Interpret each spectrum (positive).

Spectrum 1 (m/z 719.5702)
>70%:
184.0723 [C5H15NO4P+]
30-70%:
577.5539 / 719.5698 [precursor]
10-30%:
185.0734 / 578.5596 / 717.5936
<10%:
124.9964 [C4HN2O3+] / 179.1750 / 186.0845 / 208.0586 [C10H10NO4+] / 255.0464 / 264.2685 [C18H34N+] / 304.1767 / 309.2827 / 374.9611 / 378.3214 / 379.0990 / 449.0350 / 506.1253 / 509.2748 / 509.3639 [C26H54O7P+] / 518.3858 / 526.1636 / 555.5603 / 572.1620 / 576.5515 [C34H75NO3P+ (C5H5NO4 lost)] / 577.5019 / 581.1031 / 597.1415 / 680.2401 / 699.5699 / 704.5792 / 712.5485 / 716.4343 / 716.5631 / 717.9609
Best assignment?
A weak lead: SM 34:1;O3, C39H79N2O7P, [M+H]+. Estimated probability 0.57. Retention time: 11.9 min.

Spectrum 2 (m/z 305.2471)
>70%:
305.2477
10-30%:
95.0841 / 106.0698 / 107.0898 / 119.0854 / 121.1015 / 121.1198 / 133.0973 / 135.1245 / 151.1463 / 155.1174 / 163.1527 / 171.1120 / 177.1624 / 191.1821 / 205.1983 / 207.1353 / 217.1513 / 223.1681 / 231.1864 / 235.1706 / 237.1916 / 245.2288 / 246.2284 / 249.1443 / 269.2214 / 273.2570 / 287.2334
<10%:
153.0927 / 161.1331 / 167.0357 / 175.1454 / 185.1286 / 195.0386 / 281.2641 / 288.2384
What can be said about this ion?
A weak lead: FA 20:4, C20H32O2, [M+H]+. Retention time: 11.9 min.

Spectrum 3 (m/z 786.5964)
>70%:
184.0720 [C5H15NO4P+]
10-30%:
786.5967 [precursor]
<10%:
98.9811 / 104.1030 / 125.0009 [C2H6O4P+] / 146.9783 / 147.9802 [C3H3NO4P+] / 175.0029 / 184.0999 / 186.0803 / 206.1615 / 219.2092 [C16H27+] / 274.1772 / 298.9944 / 343.2632 [C23H35O2+] / 364.3202 [C23H42NO2+] / 364.7605 / 374.3140 / 393.9219 / 429.2310 / 540.1581 / 543.5073 / 616.1871 / 634.1953 / 636.8815 / 679.0781 / 704.3459 / 717.3792 / 725.5659 / 737.1505 / 742.4819 / 760.0541 / 778.7691 / 782.5630 / 783.5737 / 784.5710
What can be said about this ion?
Tentative composition C44H85NO8P+. Estimated probability 0.59. Retention time: 11.5 min.

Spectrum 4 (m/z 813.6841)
>70%:
184.0726 [C5H15NO4P+]
10-30%:
185.0787 / 813.6826 [precursor]
<10%:
45.9751 / 125.0009 [C2H6O4P+] / 132.0888 / 133.0843 / 166.0606 [C5H13NO3P+] / 173.0730 / 200.9573 / 248.1378 / 270.1306 / 278.2811 [C19H36N+] / 419.9048 / 467.1899 / 479.0810 / 487.3094 / 488.3017 / 511.2726 / 531.2585 / 531.2901 / 533.2691 / 543.4907 / 569.1702 / 583.4440 [C34H64O5P+] / 591.1571 / 631.5557 / 635.4034 / 659.6996 [C46H91O+ (CH3N2O5P lost)] / 679.2191 / 685.0862 / 725.5694 / 726.5678 / 810.6042 / 811.5989 / 811.6716
What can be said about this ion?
Ion C47H94N2O6P+, likely [M+H]+ of C47H93N2O6P; structure open. Likely class: Sphingolipids. Estimated probability 0.78. Retention time: 11.9 min.

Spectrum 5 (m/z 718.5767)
>70%:
184.0720 [C5H15NO4P+]
30-70%:
577.5508 [C38H73O3+ (C2H8NO4P lost)] / 578.5577
10-30%:
185.0783 / 495.3714 / 718.5813 [precursor]
<10%:
186.0747 / 217.1039 / 248.2470 / 274.1837 / 278.2111 [C17H28NO2+] / 303.1763 / 317.0230 / 322.1976 / 356.3466 / 367.7584 / 373.2725 [C24H37O3+] / 374.3256 [C21H44NO4+] / 397.2273 / 429.4246 / 489.2151 / 493.7589 / 495.2619 / 495.8195 / 503.2841 / 513.3783 / 574.5460 / 576.4774 / 576.5443 [C34H75NO3P+ (C6H6O4 lost)] / 577.6326 / 579.3783 / 579.5722 [C38H75O3+ (C2H6NO4P lost)] / 691.4165 / 711.5388 / 716.5621 / 717.0377
Which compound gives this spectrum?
Tentative composition C40H81NO7P+. Estimated probability 0.59. Retention time: 11.5 min.

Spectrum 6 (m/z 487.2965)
>70%:
263.0450 [C13H12O4P+] / 319.1091 [C17H20O4P+ (C12H24 lost)] / 431.2352 [C25H36O4P+ (C4H8 lost)] / 487.2948 [precursor]
30-70%:
375.1723 [C21H28O4P+ (C8H16 lost)]
10-30%:
198.9670 / 264.0486 / 320.1151 / 337.1196 / 371.2603 / 376.1764 / 380.2676 / 380.7729 / 389.2808 / 431.2904 / 432.2321
<10%:
105.1076 / 136.9280 / 147.1183 [C11H15+] / 170.0369 / 216.9021 / 234.9891 / 244.1363 / 249.1064 / 250.2592 / 264.2728 / 265.0622 / 278.2446 / 362.0892 / 371.3436 / 372.2712 / 375.0072 / 380.3035 / 382.2665 / 395.2375 [C22H36O4P+ (C7H8 lost)] / 418.2119
Which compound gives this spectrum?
[M+H]+ of C29H43O4P; best candidate, uncertain: CC(C)(C)c1cc2c(c(C(C)(C)C)c1)OP(=O)(O)Oc1c(cc(C(C)(C)C)cc1C(C)(C)C)C2. Likely class: Organic phosphoric acids and derivatives. This scan alone may not settle the call. Estimated probability 0.51. Retention time: 11.6 min.
Ranked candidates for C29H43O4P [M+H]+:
  51% CC(C)(C)c1cc2c(c(C(C)(C)C)c1)OP(=O)(O)Oc1c(cc(C(C)(C)C)cc1C(C)(C)C)C2
  3% COP1(=O)Oc2c(cc(C(C)(C)C)cc2C(C)(C)C)-c2cc(C(C)(C)C)cc(C(C)(C)C)c2O1
  3% CC(C)(C)c1cc(C(C)(C)C)c2cc1Cc1cc(c(C(C)(C)C)cc1C(C)(C)C)OP(=O)(O)O2
  43% not listed

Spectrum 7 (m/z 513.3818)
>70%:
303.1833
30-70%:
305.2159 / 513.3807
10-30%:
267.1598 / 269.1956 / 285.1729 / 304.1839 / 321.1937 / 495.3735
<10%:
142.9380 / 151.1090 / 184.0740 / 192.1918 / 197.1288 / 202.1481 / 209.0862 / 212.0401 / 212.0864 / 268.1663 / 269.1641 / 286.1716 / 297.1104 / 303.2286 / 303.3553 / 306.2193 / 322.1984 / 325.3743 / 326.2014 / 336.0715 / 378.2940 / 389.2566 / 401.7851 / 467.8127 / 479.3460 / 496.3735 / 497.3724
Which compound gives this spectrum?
Tentative composition C29H53O7+. This ion alone may not settle the call. Some main peaks are unassigned, so the spectrum may be mixed. Retention time: 11.4 min.

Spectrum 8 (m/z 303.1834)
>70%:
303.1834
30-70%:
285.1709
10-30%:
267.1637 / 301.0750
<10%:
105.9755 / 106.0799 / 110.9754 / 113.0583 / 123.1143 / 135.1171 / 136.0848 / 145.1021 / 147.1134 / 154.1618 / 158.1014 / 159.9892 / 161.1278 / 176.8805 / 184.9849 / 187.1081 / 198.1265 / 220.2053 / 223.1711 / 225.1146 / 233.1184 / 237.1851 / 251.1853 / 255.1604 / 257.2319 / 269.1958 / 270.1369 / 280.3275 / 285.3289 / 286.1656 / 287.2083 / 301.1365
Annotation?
Neutral losses: H2O to 285.1709, H2S to 269.1958. Small ions: 135.1171 C10H15+. Retention time: 11.4 min.

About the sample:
Source given for the study: mixed oral bacterial isolates
Instrument: maXis
Preparation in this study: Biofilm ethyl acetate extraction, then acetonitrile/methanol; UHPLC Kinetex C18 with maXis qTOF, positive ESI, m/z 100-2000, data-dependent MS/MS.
Material: biofilm extract
Data set: LCMS data from oral isolates during in vitro metabolism of sugar and lactate
